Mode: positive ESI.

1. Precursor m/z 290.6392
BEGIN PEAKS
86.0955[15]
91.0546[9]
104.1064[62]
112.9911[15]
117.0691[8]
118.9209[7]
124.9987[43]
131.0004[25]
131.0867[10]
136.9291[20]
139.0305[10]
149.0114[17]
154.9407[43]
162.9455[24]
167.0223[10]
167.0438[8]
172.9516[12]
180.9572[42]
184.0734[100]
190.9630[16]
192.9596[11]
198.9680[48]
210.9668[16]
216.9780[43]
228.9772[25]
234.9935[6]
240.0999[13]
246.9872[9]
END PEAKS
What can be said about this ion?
Unknown. tR 6.5 min.

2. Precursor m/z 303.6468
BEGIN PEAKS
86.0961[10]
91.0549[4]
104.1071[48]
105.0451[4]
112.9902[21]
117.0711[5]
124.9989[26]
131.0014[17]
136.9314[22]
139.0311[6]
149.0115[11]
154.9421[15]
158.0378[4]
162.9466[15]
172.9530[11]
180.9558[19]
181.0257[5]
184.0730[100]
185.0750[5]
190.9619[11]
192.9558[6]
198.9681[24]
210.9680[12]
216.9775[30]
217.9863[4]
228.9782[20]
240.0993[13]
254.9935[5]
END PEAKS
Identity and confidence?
Small ions: 86.0961 C5H12N+. tR 6.8 min.

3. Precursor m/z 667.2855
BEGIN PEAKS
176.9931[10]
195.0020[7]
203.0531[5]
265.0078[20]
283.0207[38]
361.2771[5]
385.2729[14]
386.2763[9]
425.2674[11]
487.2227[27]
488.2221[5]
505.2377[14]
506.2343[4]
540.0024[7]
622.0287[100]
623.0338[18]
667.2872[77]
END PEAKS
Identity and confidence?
Ion formula C31H49NaO12P+; adduct and structure open. tR 6.6 min.
Fragment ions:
- 195.0020 = C3H9NaO6P+
- 203.0531 = C6H12NaO6+
- 265.0078 = C6H11NaO8P+
- 385.2729 = C25H37O3+
- 425.2674 = C27H37O4+
- 487.2227 = C25H37NaO6P+
- 667.2872 = precursor

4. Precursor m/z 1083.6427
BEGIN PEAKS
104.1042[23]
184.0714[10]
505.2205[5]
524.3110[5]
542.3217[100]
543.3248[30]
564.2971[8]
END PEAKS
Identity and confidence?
Tentative composition C56H97N2O14P2+. Some main peaks are unassigned, so the spectrum may be mixed. tR 6.6 min.

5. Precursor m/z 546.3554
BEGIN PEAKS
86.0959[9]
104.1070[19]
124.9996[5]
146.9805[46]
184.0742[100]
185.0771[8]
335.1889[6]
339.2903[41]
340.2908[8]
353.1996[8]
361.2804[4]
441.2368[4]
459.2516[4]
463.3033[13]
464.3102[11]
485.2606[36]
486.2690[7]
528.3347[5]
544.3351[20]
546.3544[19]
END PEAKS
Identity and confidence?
Ion formula C28H53NO7P+; adduct and structure open. tR 7.1 min.

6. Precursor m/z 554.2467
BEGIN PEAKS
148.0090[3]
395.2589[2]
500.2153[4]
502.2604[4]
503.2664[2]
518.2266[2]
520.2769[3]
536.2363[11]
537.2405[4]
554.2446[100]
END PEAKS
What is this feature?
Neutral losses: H2O to 536.2363, 3 H2O to 500.2153. tR 4.9 min.

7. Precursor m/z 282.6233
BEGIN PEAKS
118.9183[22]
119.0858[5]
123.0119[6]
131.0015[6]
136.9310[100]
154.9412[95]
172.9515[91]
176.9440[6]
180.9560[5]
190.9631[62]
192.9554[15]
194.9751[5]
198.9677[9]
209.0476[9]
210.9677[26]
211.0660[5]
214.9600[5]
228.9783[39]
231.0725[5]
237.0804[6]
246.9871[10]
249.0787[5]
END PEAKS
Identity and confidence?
Reads as inorganic or metal-containing ion. tR 6.8 min.

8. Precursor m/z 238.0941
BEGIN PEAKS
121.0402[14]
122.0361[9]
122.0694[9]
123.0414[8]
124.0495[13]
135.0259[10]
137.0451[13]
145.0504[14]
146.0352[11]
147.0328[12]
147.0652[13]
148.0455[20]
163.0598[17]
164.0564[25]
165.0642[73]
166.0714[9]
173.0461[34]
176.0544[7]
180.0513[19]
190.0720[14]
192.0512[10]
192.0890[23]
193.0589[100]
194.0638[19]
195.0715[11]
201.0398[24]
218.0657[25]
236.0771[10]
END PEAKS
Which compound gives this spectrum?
[M+H]+ of C9H11N5O3; a weak lead is Sepiapterin, CC(O)C(=O)C1=Nc2c([nH]c(N)nc2=O)NC1 or something close to it. Likely class: Pteridines and derivatives. tR 0.7 min.
Ranked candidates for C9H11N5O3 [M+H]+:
- Sepiapterin, CC(O)C(=O)C1=Nc2c([nH]c(N)nc2=O)NC1, p=44%
- 7-[(1R,2S)-1,2-dihydroxypropyl]-2-imino-4aH-pteridin-4-one, CC(O)C(O)C1=NC2=NC(=N)NC(=O)C2N=C1, p=15%
- other, p=41%
Fragment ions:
- 121.0402 = C6H5N2O+
- 124.0495 = C5H6N3O+
- 137.0451 = C5H5N4O+
- 145.0504 = C7H5N4+
- 146.0352 = C7H4N3O+
- 164.0564 = C6H6N5O+
- 165.0642 = C6H7N5O+•
- 166.0714 = C6H8N5O+
- 173.0461 = C8H5N4O+
- 180.0513 = C6H6N5O2+
- 190.0720 = C8H8N5O+
- 192.0512 = C7H6N5O2+
- 193.0589 = C7H7N5O2+•

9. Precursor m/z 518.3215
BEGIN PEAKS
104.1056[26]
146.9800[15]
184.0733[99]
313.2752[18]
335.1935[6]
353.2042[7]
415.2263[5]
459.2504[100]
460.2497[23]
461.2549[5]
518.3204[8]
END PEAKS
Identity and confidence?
Ion formula C24H50NNaO7P+; adduct and structure open. A better scan would help confirm this. tR 7.0 min.

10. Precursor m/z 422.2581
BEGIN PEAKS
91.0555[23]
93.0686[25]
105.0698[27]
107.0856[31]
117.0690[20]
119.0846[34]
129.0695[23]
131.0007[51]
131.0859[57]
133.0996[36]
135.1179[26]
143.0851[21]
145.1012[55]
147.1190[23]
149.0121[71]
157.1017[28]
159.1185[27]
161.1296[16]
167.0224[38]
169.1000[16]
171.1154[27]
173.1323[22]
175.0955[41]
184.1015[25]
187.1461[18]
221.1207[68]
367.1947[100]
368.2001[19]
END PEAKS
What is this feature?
Small ions: 173.1323 C13H17+, 145.1012 C11H13+, 143.0851 C11H11+, 131.0859 C10H11+, 129.0695 C10H9+, 117.0690 C9H9+, 107.0856 C8H11+, 105.0698 C8H9+. tR 8.1 min.

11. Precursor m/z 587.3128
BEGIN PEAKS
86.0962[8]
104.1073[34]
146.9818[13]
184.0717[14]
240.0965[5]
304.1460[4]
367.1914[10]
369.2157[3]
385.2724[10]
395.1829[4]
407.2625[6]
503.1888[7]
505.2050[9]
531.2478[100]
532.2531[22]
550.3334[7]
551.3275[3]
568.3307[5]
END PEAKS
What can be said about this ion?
Neutral losses: C4H8 to 531.2478. Small ions: 104.1073 C5H14NO+, 86.0962 C5H12N+. Possible markers: 104.1073 (choline). tR 6.9 min.

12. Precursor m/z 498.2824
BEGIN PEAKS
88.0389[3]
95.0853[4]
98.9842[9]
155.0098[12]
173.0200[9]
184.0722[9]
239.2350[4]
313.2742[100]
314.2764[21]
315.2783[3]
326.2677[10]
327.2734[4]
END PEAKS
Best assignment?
Likely the lipid LPS 16:0 (C22H44NO9P, [M+H]+). tR 6.9 min.
Fragment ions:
- 98.9842 = H4O4P+
- 155.0098 = C3H8O5P+
- 173.0200 = C3H10O6P+
- 184.0722 = C5H15NO4P+
- 313.2742 = C19H37O3+
- 326.2677 = C19H36NO3+

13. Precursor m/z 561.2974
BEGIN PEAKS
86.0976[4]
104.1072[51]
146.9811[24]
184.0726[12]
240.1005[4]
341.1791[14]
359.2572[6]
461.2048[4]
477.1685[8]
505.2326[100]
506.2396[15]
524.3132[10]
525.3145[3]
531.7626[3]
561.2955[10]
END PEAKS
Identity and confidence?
Neutral losses: C4H8 to 505.2326. Small ions: 104.1072 C5H14NO+. Possible markers: 104.1072 (choline). tR 6.6 min.

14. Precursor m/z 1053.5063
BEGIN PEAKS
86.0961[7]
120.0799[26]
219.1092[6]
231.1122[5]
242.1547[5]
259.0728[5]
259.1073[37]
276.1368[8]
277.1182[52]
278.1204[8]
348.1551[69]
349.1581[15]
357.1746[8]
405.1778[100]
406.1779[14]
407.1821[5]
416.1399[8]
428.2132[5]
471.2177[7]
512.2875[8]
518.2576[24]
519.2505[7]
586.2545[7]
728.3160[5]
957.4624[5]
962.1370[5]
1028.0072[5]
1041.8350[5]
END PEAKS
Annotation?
Small ions: 120.0799 C8H10N+, 86.0961 C5H12N+. Possible markers: 120.0799 (phenylalanine immonium). tR 5.2 min.

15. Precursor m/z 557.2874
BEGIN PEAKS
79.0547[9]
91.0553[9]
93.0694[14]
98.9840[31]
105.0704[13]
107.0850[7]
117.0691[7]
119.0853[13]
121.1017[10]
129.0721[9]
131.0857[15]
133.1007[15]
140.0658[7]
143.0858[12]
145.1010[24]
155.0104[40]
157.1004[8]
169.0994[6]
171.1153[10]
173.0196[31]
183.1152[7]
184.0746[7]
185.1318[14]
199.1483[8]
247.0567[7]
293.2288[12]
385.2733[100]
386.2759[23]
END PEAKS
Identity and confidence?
A weak lead: LPG 22:6, C28H45O9P, [M+H]+. tR 6.9 min.
Fragment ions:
- 79.0547 = C6H7+
- 93.0694 = C7H9+
- 98.9840 = H4O4P+
- 105.0704 = C8H9+
- 107.0850 = C8H11+
- 117.0691 = C9H9+
- 119.0853 = C9H11+
- 121.1017 = C9H13+
- 131.0857 = C10H11+
- 133.1007 = C10H13+
- 143.0858 = C11H11+
- 145.1010 = C11H13+
- 155.0104 = C3H8O5P+
- 157.1004 = C12H13+
- 169.0994 = C6H18O3P+
- 185.1318 = C14H17+
- 199.1483 = C15H19+
- 247.0567 = C6H16O8P+
- 385.2733 = C25H37O3+

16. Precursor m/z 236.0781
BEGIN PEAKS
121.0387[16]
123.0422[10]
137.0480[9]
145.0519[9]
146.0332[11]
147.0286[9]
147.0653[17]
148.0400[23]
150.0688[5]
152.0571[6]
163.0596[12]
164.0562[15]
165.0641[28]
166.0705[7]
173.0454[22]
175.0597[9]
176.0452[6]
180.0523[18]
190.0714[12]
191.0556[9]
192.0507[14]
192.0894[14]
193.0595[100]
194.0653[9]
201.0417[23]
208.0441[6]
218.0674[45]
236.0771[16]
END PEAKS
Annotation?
Ion C9H10N5O3+, likely [M+H]+ of C9H9N5O3; structure open. Likely class: Pteridines and derivatives. tR 0.6 min.
Ranked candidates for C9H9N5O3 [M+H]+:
- 2-amino-6-(1-hydroxy-2-oxopropyl)-3H-pteridin-4-one, CC(=O)C(O)c1cnc2nc(N)[nH]c(=O)c2n1, p=29%
- other, p=71%
Fragment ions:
- 121.0387 = C6H5N2O+
- 147.0653 = C7H7N4+
- 152.0571 = C5H6N5O+
- 164.0562 = C6H6N5O+
- 165.0641 = C6H7N5O+•
- 173.0454 = C8H5N4O+
- 176.0452 = C8H6N3O2+
- 180.0523 = C8H8N2O3+•
- 190.0714 = C8H8N5O+
- 191.0556 = C8H7N4O2+
- 192.0507 = C7H6N5O2+
- 218.0674 = C9H8N5O2+
- 236.0771 = precursor

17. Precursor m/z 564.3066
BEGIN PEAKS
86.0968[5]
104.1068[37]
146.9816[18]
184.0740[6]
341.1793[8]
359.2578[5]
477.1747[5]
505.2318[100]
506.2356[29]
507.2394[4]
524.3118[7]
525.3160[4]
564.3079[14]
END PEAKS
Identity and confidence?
Likely the lipid LPC 20:5 (C28H48NO7P, [M+Na]+). tR 6.6 min.
Fragment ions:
- 86.0968 = C5H12N+
- 104.1068 = C5H14NO+
- 146.9816 = C2H5NaO4P+
- 359.2578 = C23H35O3+
- 505.2318 = C25H39NaO7P+
- 564.3079 = precursor

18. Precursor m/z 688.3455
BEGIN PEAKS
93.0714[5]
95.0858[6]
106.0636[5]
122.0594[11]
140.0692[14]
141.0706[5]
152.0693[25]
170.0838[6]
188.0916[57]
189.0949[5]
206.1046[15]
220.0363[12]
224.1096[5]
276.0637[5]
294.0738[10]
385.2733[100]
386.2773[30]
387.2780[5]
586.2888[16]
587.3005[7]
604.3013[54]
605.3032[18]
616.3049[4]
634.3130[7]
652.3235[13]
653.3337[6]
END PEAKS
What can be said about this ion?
[M+H]+ of C33H54NO12P; a weak lead is CCC=CCC=CCC=CCC=CCC=CCC=CCCC(=O)OC(CO)COP(=O)(O)OCCNCC1(O)OCC(O)C(O)C1O or something close to it. tR 6.7 min.
Ranked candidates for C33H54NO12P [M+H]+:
- CCC=CCC=CCC=CCC=CCC=CCC=CCCC(=O)OC(CO)COP(=O)(O)OCCNCC1(O)OCC(O)C(O)C1O, p=37%
- CCC=CCC=CCC=CCC=CCC=CCC=CCCC(=O)OCC(O)COP(=O)(O)OCCNCC1(O)OCC(O)C(O)C1O, p=33%
- other, p=30%
Fragment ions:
- 95.0858 = C7H11+
- 122.0594 = C7H8NO+
- 152.0693 = C8H10NO2+
- 188.0916 = C8H14NO4+
- 220.0363 = C7H11NO5P+
- 276.0637 = C10H15NO6P+
- 294.0738 = C10H17NO7P+
- 385.2733 = C25H37O3+
- 586.2888 = C29H47O10P+•
- 604.3013 = C32H47NO8P+
- 634.3130 = C33H49NO9P+
- 652.3235 = C33H51NO10P+

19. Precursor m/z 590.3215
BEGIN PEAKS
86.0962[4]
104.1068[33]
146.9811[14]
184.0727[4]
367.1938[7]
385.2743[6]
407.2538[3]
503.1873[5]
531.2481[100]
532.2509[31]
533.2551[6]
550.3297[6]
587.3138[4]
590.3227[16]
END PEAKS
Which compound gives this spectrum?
A weak lead: LPC 22:6, C30H50NO7P, [M+Na]+. tR 6.8 min.
Fragment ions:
- 104.1068 = C5H14NO+
- 146.9811 = C2H5NaO4P+
- 385.2743 = C25H37O3+
- 531.2481 = C27H41NaO7P+
- 550.3297 = C30H49NO6P+

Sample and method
Source given for the study: food metagenome
Instrument: maXis
Study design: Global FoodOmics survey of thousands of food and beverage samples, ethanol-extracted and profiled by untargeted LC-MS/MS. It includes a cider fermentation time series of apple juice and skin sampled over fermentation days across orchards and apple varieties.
This injection: material: food; extract: ethanol-water; method: C18 reverse phase, positive ESI, maXis Impact HD
Project: GFOP - Food - Plate1-26;28
Keywords: Food, Global FoodOmics, GFOP, Beverage
